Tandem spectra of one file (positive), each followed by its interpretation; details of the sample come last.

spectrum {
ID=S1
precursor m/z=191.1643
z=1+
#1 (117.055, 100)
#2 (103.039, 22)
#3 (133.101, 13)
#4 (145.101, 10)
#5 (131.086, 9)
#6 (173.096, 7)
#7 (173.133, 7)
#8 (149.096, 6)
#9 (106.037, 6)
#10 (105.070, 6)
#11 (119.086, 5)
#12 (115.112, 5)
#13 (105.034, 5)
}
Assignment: Best ion formula, uncertain: C10H23O3+. A better scan would help confirm this. Much of the strong signal is not assigned to this ion. Observed at 7.2 min.

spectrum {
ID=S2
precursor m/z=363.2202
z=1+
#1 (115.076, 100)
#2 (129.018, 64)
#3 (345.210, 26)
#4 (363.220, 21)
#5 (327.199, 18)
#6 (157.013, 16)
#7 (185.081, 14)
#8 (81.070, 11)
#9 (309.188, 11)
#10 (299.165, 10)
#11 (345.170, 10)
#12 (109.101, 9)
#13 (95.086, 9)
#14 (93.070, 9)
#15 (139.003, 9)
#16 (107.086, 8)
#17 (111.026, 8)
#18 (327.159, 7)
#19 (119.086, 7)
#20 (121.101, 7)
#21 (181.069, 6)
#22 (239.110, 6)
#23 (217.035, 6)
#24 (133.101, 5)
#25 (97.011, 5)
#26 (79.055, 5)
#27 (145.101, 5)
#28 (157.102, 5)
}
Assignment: Neutral losses: H2O to 345.210, 2 H2O to 327.199, 3 H2O to 309.188. Formula candidates: C18H35O5S+ (score 0.61, explains 88%). If right, neutral C18H34O5S, [M+H]+. If C18H35O5S+: fragments: 345.210 C18H33O4S+, 327.199 C18H31O3S+, 309.188 C18H29O2S+, 185.081 C9H13O4+, 181.069 C10H13OS+, 157.102 C12H13+, 145.101 C11H13+, 133.101 C10H13+, 129.018 C5H5O4+, 121.101 C9H13+, 119.086 C9H11+, 115.076 C6H11O2+, 111.026 C6H7S+, 109.101 C8H13+, 107.086 C8H11+, 97.011 C5H5S+, 95.086 C7H11+, 93.070 C7H9+, 81.070 C6H9+, 79.055 C6H7+. Observed at 7.2 min.

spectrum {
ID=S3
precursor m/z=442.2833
#1 (117.091, 100) = C6H13O2+
#2 (99.044, 67) = C5H7O2+
#3 (175.133, 45) = C9H19O3+
#4 (89.060, 35) = C4H9O2+
#5 (133.086, 21) = C6H13O3+
#6 (233.175, 17) = C12H25O4+
#7 (425.311, 15)
#8 (115.076, 13) = C6H11O2+
#9 (117.055, 13) = C5H9O3+
#10 (99.081, 8) = C6H11O+
#11 (87.044, 6) = C4H7O2+
#12 (251.185, 6) = C12H27O5+
#13 (121.076, 6)
#14 (177.113, 5) = C8H17O4+
#15 (81.070, 4) = C6H9+
#16 (407.161, 4)
}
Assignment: Best ion formula, uncertain: C20H44NO7S+. This ion alone may not settle the call. Observed at 7.2 min.

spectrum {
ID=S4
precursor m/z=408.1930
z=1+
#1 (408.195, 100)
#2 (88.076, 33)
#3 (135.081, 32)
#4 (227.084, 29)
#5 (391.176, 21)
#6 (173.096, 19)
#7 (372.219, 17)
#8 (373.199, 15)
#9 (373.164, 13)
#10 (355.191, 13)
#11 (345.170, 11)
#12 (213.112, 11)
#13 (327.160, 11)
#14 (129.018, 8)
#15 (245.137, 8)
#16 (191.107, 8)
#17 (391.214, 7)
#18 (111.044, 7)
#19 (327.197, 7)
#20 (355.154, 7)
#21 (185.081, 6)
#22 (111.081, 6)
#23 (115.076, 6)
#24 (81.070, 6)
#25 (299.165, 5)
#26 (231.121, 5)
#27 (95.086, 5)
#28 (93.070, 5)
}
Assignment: Fragments with one fitting formula: 135.081 C9H11O+, 129.018 C5H5O4+, 115.076 C6H11O2+, 111.081 C7H11O+, 111.044 C6H7O2+, 95.086 C7H11+, 93.070 C7H9+, 88.076 C4H10NO+, 81.070 C6H9+. Observed at 7.2 min.

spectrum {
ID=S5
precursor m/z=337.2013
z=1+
#1 (337.202, 100) = precursor
#2 (235.133, 99) = C14H19O3+
#3 (279.241, 60)
#4 (234.183, 47)
#5 (126.053, 45)
#6 (173.133, 42) = C13H17+
#7 (151.076, 37) = C9H11O2+
#8 (212.201, 35)
#9 (97.029, 31) = C5H5O2+
#10 (133.101, 27) = C10H13+
#11 (287.164, 22) = C18H23O3+ (loss of CH6O2)
#12 (319.154, 20)
#13 (189.128, 20) = C13H17O+
#14 (301.180, 19) = C19H25O3+ (loss of 2 H2O)
#15 (305.176, 19) = C18H25O4+ (loss of CH4O)
#16 (207.138, 19) = C13H19O2+
#17 (319.191, 19) = C19H27O4+ (loss of H2O)
#18 (85.065, 18) = C5H9O+
#19 (107.086, 16) = C8H11+
#20 (159.117, 16) = C12H15+
#21 (81.070, 16) = C6H9+
#22 (273.149, 16) = C17H21O3+ (loss of C2H8O2)
#23 (121.101, 16) = C9H13+
#24 (145.101, 16) = C11H13+
#25 (95.086, 15) = C7H11+
#26 (93.070, 15) = C7H9+
#27 (119.086, 15) = C9H11+
#28 (191.143, 15) = C13H19O+
}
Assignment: The ion is C19H29O5+. A better scan would help confirm this. Observed at 7.2 min.

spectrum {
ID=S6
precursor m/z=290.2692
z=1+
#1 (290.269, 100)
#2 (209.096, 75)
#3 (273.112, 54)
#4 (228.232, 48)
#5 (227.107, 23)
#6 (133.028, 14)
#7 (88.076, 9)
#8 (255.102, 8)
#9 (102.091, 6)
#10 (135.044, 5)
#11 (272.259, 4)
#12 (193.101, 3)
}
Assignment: The ion is C16H36NO3+. A better scan would help confirm this. Observed at 7.2 min.

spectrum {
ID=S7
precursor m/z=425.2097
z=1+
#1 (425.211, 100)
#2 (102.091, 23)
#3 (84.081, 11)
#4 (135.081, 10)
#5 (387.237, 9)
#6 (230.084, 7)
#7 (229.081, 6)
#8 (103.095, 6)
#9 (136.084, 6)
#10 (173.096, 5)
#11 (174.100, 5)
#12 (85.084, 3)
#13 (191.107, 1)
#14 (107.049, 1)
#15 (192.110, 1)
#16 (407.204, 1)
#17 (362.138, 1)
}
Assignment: Fragments with one fitting formula: 135.081 C9H11O+, 107.049 C7H7O+, 102.091 C5H12NO+, 84.081 C5H10N+. Commonly read as 84.081 (lysine or pipecolate immonium), though other structures fit. Observed at 7.3 min.

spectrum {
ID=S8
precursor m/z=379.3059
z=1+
#1 (145.122, 100) = C8H17O2+
#2 (361.165, 18)
#3 (361.202, 14)
#4 (107.086, 14) = C8H11+
#5 (362.165, 14)
#6 (119.086, 14) = C9H11+
#7 (157.101, 13) = C12H13+
#8 (95.086, 13) = C7H11+
#9 (315.159, 12)
#10 (343.154, 12)
#11 (319.155, 12)
#12 (133.101, 12) = C10H13+
#13 (343.191, 11)
#14 (105.070, 11) = C8H9+
#15 (81.070, 11) = C6H9+
#16 (171.117, 11) = C13H15+
#17 (301.144, 10)
#18 (121.101, 10) = C9H13+
#19 (173.096, 10)
#20 (109.101, 10) = C8H13+
#21 (123.081, 10) = C8H11O+
#22 (109.065, 10) = C7H9O+
#23 (159.117, 10) = C12H15+
#24 (135.081, 10) = C9H11O+
#25 (93.070, 10) = C7H9+
#26 (85.065, 9) = C5H9O+
#27 (95.049, 9) = C6H7O+
#28 (297.148, 9)
}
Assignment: Best ion formula, uncertain: C20H43O6+. This spectrum alone may not be enough to confirm it. Observed at 7.3 min.

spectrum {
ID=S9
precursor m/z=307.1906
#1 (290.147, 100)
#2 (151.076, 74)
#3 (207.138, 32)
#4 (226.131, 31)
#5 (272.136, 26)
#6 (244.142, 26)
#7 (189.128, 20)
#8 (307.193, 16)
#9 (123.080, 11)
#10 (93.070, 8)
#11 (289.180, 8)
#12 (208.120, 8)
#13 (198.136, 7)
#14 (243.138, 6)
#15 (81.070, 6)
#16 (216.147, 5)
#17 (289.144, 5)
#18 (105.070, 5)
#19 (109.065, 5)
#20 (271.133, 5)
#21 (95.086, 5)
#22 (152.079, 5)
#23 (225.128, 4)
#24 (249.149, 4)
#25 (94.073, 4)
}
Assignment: The ion is C18H27O4+. A better scan would help confirm this. Much of the strong signal is not assigned to this ion. Observed at 7.3 min.

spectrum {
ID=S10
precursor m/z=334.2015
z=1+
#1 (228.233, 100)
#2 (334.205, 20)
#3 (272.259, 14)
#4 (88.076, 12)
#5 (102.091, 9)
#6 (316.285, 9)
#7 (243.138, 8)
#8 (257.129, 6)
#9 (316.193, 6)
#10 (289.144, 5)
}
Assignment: Ion C19H28NO4+, likely [M+NH4]+ of C19H24O4; structure open. Observed at 7.3 min.

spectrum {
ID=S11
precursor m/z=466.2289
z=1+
#1 (155.070, 100) = C8H11O3+
#2 (87.044, 69) = C4H7O2+
#3 (259.118, 39) = C12H19O6+
#4 (173.081, 36) = C8H13O4+
#5 (191.092, 21) = C8H15O5+
#6 (277.129, 17) = C12H21O7+
#7 (105.055, 13) = C4H9O3+
#8 (241.107, 10) = C12H17O5+
#9 (345.155, 9) = C16H25O8+
#10 (363.165, 6) = C16H27O9+
}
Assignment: [M+NH4]+ of C20H32O11, probably CC(O)CC(=O)OC(C)CC(=O)OC(C)CC(=O)OC(C)CC(=O)OC(C)CC(=O)O. Observed at 7.3 min.
Structure candidates for C20H32O11 [M+NH4]+, most likely first: CC(O)CC(=O)OC(C)CC(=O)OC(C)CC(=O)OC(C)CC(=O)OC(C)CC(=O)O 0.74; other 0.26

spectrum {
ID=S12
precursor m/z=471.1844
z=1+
#1 (471.184, 100) = precursor
#2 (281.100, 41) = C12H18NaO6+
#3 (195.063, 26) = C8H12NaO4+
#4 (299.111, 26) = C12H20NaO7+
#5 (367.137, 17) = C16H24NaO8+
#6 (213.074, 17) = C8H14NaO5+
#7 (385.148, 14) = C16H26NaO9+ (loss of C4H6O2)
#8 (171.066, 2) = C8H11O4+
#9 (99.044, 2) = C5H7O2+
#10 (95.086, 2) = C7H11+
}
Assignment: [M+Na]+ of C20H32O11, probably CC(O)CC(=O)OC(C)CC(=O)OC(C)CC(=O)OC(C)CC(=O)OC(C)CC(=O)O. Observed at 7.3 min.
Structure candidates for C20H32O11 [M+Na]+, most likely first: CC(O)CC(=O)OC(C)CC(=O)OC(C)CC(=O)OC(C)CC(=O)OC(C)CC(=O)O 0.77; other 0.23

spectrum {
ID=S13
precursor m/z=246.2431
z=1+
#1 (246.243, 100) = precursor
#2 (184.206, 100) = C12H26N+ (loss of C2H6O2)
}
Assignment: Ion C14H32NO2+, likely [M+H]+ of C14H31NO2; structure open. Observed at 7.3 min.
Structure candidates, most likely first: Myristic acid, CCCCCCCCCCCCCC(=O)O as [M+NH4]+ 0.16; 2-(12-aminododecoxy)ethanol, NCCCCCCCCCCCCOCCO as [M+H]+ 0.04; 3-(undecylamino)propane-1,2-diol, CCCCCCCCCCCNCC(O)CO as [M+H]+ 0.03; other 0.77

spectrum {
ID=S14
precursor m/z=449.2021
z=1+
#1 (87.044, 100) = C4H7O2+
#2 (155.071, 94) = C8H11O3+
#3 (173.081, 34) = C8H13O4+
#4 (449.207, 34) = precursor
#5 (191.092, 22) = C8H15O5+
#6 (99.044, 19) = C5H7O2+
#7 (259.118, 17) = C12H19O6+
#8 (105.055, 17) = C4H9O3+
#9 (93.070, 11) = C7H9+
#10 (81.070, 11) = C6H9+
#11 (107.086, 10) = C8H11+
#12 (135.081, 10) = C9H11O+
#13 (105.070, 9) = C8H9+
#14 (109.101, 8) = C8H13+
#15 (119.086, 8) = C9H11+
#16 (121.101, 8) = C9H13+
#17 (133.101, 8) = C10H13+
#18 (95.086, 8) = C7H11+
#19 (109.065, 8) = C7H9O+
#20 (89.060, 8) = C4H9O2+
#21 (161.096, 7) = C11H13O+
#22 (95.049, 7) = C6H7O+
#23 (121.065, 7) = C8H9O+
#24 (123.080, 7) = C8H11O+
#25 (277.128, 7) = C12H21O7+
#26 (145.102, 7) = C11H13+
#27 (151.076, 7) = C9H11O2+
#28 (431.201, 6)
}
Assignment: [M+H]+ of C20H32O11; a weak lead is CC(O)CC(=O)OC(C)CC(=O)OC(C)CC(=O)OC(C)CC(=O)OC(C)CC(=O)O or something close to it. Observed at 7.4 min.
Structure candidates for C20H32O11 [M+H]+, most likely first: CC(O)CC(=O)OC(C)CC(=O)OC(C)CC(=O)OC(C)CC(=O)OC(C)CC(=O)O 0.31; other 0.69

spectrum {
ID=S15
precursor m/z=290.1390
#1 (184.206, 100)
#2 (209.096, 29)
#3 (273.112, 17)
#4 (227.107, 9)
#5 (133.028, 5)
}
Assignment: Ion C16H20NO4+, likely [M+NH4]+ of C16H16O4; structure open. Observed at 7.4 min.

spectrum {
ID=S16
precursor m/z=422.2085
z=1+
#1 (422.211, 100) = precursor
#2 (102.091, 28) = C5H12NO+
#3 (135.081, 16) = C9H11O+
#4 (84.081, 13) = C5H10N+
#5 (227.084, 13) = C12H16ClO2+
#6 (173.096, 12) = C12H13O+
#7 (387.179, 9)
#8 (386.235, 8)
#9 (405.193, 7)
#10 (341.176, 5) = C18H28ClNO3+•
#11 (81.070, 4) = C6H9+
#12 (369.168, 3)
#13 (359.187, 3) = C18H30ClNO4+•
#14 (191.107, 3) = C12H15O2+
#15 (107.086, 2) = C8H11+
#16 (387.219, 2)
#17 (93.070, 2) = C7H9+
#18 (369.210, 2)
#19 (105.070, 2) = C8H9+
#20 (95.086, 2) = C7H11+
#21 (119.086, 2) = C9H11+
#22 (95.049, 2) = C6H7O+
#23 (323.165, 2)
#24 (159.117, 2) = C12H15+
#25 (359.145, 2)
#26 (145.101, 2) = C11H13+
#27 (345.170, 2)
#28 (327.160, 2)
}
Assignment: Best ion formula, uncertain: C23H33ClNO4+. Observed at 7.4 min.

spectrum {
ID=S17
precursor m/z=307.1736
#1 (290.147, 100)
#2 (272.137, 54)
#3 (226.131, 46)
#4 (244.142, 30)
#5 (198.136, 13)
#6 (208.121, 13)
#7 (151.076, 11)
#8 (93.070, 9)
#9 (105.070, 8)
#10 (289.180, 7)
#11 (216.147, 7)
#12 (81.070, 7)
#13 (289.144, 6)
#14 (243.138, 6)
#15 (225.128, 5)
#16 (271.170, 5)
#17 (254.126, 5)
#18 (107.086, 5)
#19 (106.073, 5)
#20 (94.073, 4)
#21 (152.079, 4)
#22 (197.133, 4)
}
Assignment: The ion is C17H24NO4+. The selected precursor is its M+1 isotope peak. Observed at 7.4 min.

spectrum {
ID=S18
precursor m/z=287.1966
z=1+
#1 (83.086, 100) = C6H11+
#2 (143.118, 97) = C7H15N2O+
#3 (101.096, 46) = C6H13O+
#4 (119.107, 46) = C6H15O2+
#5 (287.198, 24) = precursor
#6 (223.112, 18)
#7 (243.207, 15) = C13H27N2O2+ (loss of CO2)
#8 (126.091, 10) = C7H12NO+
#9 (147.044, 7) = C9H7O2+
#10 (98.097, 6) = C6H12N+
#11 (100.112, 5) = C6H14N+
#12 (225.128, 5)
#13 (241.123, 5)
}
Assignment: Best ion formula, uncertain: C14H27N2O4+. Observed at 7.4 min.

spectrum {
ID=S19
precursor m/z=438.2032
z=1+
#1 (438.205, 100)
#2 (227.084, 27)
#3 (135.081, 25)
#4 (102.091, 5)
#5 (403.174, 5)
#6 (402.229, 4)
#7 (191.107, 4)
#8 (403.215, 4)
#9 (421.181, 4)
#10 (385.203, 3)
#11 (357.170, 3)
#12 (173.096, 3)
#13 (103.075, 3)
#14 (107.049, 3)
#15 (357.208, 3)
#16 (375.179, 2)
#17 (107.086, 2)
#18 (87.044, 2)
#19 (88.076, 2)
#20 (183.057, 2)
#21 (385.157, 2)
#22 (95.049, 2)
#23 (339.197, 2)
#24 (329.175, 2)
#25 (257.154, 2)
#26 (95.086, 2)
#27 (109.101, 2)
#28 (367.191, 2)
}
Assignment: Fragments with one fitting formula: 135.081 C9H11O+, 109.101 C8H13+, 107.086 C8H11+, 107.049 C7H7O+, 103.075 C5H11O2+, 102.091 C5H12NO+, 95.086 C7H11+, 95.049 C6H7O+, 88.076 C4H10NO+, 87.044 C4H7O2+. Observed at 7.4 min.

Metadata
Source given for the study: environmental samples
MS platform: Q Exactive
Study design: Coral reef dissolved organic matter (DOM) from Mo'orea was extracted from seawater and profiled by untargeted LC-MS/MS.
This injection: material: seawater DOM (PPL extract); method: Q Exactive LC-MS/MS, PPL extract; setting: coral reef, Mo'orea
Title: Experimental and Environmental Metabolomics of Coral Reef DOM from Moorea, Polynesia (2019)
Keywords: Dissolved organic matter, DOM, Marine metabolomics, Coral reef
